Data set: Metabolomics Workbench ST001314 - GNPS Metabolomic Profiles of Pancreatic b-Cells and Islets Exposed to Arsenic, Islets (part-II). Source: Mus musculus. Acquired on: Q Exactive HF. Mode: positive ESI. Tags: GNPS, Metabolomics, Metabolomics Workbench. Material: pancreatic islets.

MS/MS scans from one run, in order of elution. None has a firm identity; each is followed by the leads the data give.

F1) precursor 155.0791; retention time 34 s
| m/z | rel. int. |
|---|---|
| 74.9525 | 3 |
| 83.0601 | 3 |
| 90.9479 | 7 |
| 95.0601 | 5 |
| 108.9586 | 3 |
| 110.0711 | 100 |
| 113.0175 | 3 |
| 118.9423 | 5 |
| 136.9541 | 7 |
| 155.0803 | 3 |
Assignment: Tentative composition C5H12N2NaO2+.

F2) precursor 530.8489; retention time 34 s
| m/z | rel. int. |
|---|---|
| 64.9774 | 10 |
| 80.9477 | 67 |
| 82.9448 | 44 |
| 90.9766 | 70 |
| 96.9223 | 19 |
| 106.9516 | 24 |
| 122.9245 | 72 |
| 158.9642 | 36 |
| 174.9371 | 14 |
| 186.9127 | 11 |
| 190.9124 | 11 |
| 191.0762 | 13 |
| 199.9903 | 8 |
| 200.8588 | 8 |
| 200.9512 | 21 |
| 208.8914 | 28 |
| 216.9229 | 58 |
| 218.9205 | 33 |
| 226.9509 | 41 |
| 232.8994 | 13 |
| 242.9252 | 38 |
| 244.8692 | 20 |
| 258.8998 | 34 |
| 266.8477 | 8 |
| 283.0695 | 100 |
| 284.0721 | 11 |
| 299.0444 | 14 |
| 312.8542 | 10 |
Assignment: Reads as inorganic or metal-containing ion. Estimated probability 0.80.

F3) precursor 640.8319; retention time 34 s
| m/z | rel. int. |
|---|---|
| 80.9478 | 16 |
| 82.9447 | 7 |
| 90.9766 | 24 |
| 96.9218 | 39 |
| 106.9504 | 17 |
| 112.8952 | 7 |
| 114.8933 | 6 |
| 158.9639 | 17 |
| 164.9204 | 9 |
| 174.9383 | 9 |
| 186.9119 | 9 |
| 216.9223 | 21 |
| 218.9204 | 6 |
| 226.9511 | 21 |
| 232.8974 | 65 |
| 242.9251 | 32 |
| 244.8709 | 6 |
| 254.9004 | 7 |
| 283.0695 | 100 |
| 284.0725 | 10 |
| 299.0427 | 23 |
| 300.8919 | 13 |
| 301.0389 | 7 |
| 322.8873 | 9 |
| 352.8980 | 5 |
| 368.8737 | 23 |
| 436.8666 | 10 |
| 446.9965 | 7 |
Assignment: Reads as inorganic or metal-containing ion. Estimated probability 0.80.

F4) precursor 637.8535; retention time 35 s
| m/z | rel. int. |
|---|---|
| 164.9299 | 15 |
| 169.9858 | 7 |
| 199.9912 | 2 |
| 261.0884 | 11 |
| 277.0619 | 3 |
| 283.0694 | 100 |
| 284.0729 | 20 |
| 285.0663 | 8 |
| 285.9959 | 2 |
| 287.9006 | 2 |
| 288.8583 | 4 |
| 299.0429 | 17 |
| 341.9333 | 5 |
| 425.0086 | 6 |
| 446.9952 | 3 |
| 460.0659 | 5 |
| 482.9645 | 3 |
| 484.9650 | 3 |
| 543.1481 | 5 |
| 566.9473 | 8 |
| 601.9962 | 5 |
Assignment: Reads as inorganic or metal-containing ion. A better scan would help confirm this. Estimated probability 0.78.

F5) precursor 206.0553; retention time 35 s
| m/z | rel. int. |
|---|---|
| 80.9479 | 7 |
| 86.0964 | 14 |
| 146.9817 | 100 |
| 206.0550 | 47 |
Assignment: [M+Na]+ of C5H14NO4P, probably Phosphocholine, C[N+](C)(C)CCOP(=O)([O-])O. Likely class: Organic phosphoric acids and derivatives. Estimated probability 0.72.
Fragment ions: 86.0964 = C5H12N+; 146.9817 = C2H5NaO4P+ loss of C3H9N; 206.0550 = precursor
Candidates for C5H14NO4P [M+Na]+, with the chance of each: Phosphocholine, C[N+](C)(C)CCOP(=O)([O-])O, p=72%; other, p=28%

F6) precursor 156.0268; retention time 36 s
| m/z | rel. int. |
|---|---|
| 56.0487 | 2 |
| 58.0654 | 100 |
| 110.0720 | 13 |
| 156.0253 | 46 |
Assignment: Tentative composition C4H7NNaO4+. Much of the strong signal is not assigned to this ion.

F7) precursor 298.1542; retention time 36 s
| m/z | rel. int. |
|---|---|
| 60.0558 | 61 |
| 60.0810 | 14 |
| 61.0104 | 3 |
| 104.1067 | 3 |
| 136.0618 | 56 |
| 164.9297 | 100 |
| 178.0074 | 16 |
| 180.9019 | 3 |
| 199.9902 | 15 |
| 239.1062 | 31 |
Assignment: Unassigned.

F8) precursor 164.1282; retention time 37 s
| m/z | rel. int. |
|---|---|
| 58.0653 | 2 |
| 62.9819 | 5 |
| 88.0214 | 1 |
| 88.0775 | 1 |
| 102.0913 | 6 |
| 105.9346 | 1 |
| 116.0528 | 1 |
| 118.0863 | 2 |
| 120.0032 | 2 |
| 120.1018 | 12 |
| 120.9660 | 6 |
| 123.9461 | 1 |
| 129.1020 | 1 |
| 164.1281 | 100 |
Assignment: Ion C7H18NO3+, likely [M]+ of C7H18NO3; structure open. Estimated probability 0.84.
Fragment ions: 58.0653 = C3H8N+; 102.0913 = C5H12NO+ loss of C2H6O2; 118.0863 = C5H12NO2+ loss of C2H6O; 120.1018 = C5H14NO2+ loss of C2H4O; 164.1281 = precursor
Candidates for C7H18NO3 [M]+, with the chance of each: tris(2-hydroxyethyl)-methylazanium, C[N+](CCO)(CCO)CCO, p=33%; other, p=67%
